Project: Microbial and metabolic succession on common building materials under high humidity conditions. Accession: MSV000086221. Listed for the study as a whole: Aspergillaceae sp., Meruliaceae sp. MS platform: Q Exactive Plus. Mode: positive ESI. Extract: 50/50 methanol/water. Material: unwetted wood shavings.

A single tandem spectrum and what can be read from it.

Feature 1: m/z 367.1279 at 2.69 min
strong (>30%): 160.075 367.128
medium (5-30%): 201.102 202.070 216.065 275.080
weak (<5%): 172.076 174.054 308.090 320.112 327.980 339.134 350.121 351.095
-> Best ion formula, uncertain: C20H19N2O5+.
Annotated peaks: 160.075 = C10H10NO+; 201.102 = C12H13N2O+; 202.070 = C8H12NO5+; 216.065 = C12H10NO3+; 275.080 = C17H11N2O2+ loss of C3H8O3; 308.090 = C18H14NO4+ loss of C2H5NO; 339.134 = C19H19N2O4+ loss of CO; 367.128 = precursor
